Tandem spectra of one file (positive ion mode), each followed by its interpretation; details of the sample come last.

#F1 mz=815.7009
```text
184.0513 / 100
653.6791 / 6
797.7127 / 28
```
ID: Probably SM 42:1;O2, C47H95N2O6P, as [M+H]+. A better scan would help confirm this. Retention 1484 s.
Peaks: 653.6791 C43H89O3+ (C4H7N2O3P lost)

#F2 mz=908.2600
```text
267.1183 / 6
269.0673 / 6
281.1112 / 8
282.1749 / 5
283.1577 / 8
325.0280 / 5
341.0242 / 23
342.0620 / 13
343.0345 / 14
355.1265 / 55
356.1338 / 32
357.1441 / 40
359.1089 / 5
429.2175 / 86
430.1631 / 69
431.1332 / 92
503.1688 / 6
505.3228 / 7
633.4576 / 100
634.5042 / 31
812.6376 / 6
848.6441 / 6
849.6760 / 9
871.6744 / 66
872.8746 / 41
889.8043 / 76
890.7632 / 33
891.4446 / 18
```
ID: Reads as siloxane background ion. A better scan would help confirm this. Retention 1459 s.

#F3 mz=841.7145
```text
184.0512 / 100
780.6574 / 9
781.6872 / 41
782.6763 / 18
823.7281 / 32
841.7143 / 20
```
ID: Probably SM 44:2;O2, C49H97N2O6P, as [M+H]+. A better scan would help confirm this. Retention 1464 s.
Peaks: 184.0512 C12H8O2+•; 782.6763 C47H93NO5P+ (C2H5NO lost); 841.7143 C49H98N2O6P+ (precursor)

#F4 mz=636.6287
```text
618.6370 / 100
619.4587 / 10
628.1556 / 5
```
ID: Composition C41H82NO3+; not identified further. A better scan would help confirm this. Much of the strong signal is not assigned to this ion. Retention 1496 s.

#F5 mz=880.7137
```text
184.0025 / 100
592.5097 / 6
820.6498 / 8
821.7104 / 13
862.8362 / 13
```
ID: Probably PC O-44:4, C52H98NO7P, as [M+H]+. A better scan would help confirm this. Retention 1461 s.

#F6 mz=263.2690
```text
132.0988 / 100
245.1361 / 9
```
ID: Best ion formula, uncertain: C14H35N2O2+. A better scan would help confirm this. Retention 1477 s.

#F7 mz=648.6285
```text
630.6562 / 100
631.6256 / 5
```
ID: Composition C42H82NO3+; not identified further. A better scan would help confirm this. Much of the strong signal is not assigned to this ion. Retention 1470 s.

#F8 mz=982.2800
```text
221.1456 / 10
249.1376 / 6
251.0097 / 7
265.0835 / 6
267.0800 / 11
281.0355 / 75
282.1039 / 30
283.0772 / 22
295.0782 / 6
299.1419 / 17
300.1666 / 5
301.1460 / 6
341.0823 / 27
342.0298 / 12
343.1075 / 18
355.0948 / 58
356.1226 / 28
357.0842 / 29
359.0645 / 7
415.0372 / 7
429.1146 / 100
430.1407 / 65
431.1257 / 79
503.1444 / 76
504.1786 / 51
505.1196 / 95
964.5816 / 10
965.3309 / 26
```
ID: Best ion formula, uncertain: C43H52NO25+. A better scan would help confirm this. Retention 1481 s.
Peaks: 267.0800 C20H11O+; 281.0355 C5H13O13+; 282.1039 C21H14O+•; 299.1419 C22H19O+; 342.0298 C9H12NO13+; 357.0842 C18H15NO7+•; 430.1407 C26H22O6+•; 505.1196 C20H25O15+

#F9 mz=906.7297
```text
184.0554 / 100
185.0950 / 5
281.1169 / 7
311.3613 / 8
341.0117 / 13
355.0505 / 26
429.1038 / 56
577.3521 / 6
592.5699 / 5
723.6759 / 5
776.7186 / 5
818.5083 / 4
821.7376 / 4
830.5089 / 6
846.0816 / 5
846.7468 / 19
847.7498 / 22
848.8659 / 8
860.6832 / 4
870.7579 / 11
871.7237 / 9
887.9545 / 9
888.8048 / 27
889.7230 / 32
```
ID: Best ion formula, uncertain: C54H101NO7P+. A better scan would help confirm this. Retention 1479 s.

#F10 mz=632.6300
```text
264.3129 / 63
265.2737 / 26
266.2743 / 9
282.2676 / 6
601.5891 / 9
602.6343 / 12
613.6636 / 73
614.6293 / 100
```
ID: Reads as inorganic or metal-containing ion. A better scan would help confirm this. Retention 1469 s.

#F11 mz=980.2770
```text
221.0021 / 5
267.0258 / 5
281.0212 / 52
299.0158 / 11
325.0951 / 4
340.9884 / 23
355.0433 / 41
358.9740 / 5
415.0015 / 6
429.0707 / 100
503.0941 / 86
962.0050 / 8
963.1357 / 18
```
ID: Likely formula C45H51NO22 ([M+Na]+, ion C45H51NNaO22+). A better scan would help confirm this. Retention 1489 s.
Peaks: 267.0258 C13H8NaO5+; 299.0158 C13H8NaO7+; 355.0433 C16H12NaO8+; 358.9740 C8H7O16+; 503.0941 C25H20NaO10+

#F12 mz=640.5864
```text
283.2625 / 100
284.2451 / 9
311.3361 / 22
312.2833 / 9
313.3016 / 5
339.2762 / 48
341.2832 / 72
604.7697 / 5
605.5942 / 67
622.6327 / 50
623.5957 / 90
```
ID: Best ion formula, uncertain: C39H78NO5+. Retention 1461 s.

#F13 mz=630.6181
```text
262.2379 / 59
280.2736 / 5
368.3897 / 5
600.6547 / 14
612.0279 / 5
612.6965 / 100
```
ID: Best ion formula, uncertain: C42H80NO2+. A better scan would help confirm this. Much of the strong signal is not assigned to this ion. Retention 1486 s.

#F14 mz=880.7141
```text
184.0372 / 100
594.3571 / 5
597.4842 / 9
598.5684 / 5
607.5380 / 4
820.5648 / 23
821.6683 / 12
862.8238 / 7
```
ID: Probably PC O-44:4, C52H98NO7P, as [M+H]+. A better scan would help confirm this. Retention 1493 s.
Peaks: 184.0372 C4H11NO5P+; 597.4842 C32H70O7P+; 821.6683 C49H92NO6P+•

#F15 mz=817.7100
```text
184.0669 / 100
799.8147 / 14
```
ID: Best ion formula, uncertain: C47H96N2O6P+. What was isolated is the M+2 isotope of that ion. Retention 1474 s.

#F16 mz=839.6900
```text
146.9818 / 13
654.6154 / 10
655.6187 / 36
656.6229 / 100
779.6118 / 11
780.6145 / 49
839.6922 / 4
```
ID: Best ion formula, uncertain: C47H95N2NaO6P+. What was isolated is the M+2 isotope of that ion. Retention 1462 s.

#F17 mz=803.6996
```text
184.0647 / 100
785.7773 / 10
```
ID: A weak lead: SM 41:0;O2, C46H95N2O6P, [M+H]+. Retention 1450 s.

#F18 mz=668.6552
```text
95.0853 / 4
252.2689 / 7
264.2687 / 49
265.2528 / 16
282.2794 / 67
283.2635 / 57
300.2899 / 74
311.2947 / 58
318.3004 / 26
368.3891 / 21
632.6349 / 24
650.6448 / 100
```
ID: Probably Cer 42:0;O3, C42H85NO4, as [M+H]+. Retention 1493 s.
Peaks: 95.0853 C7H11+; 252.2689 C17H34N+; 264.2687 C18H34N+; 265.2528 C18H33O+; 282.2794 C18H36NO+; 283.2635 C18H35O2+; 300.2899 C18H38NO2+; 311.2947 C20H39O2+; 318.3004 C18H40NO3+; 368.3891 C24H50NO+; 632.6349 C42H82NO2+ (2 H2O lost); 650.6448 C42H84NO3+ (H2O lost)

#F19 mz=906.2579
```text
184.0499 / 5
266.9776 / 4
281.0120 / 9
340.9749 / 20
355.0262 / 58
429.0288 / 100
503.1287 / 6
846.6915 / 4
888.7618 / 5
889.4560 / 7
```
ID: Reads as siloxane background ion. A better scan would help confirm this. Retention 1458 s.

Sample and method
Mass spectrometer: LTQ Velos ETD
Run type: pooled QC
Method: LC-MS/MS lipidomics positive mode
Title: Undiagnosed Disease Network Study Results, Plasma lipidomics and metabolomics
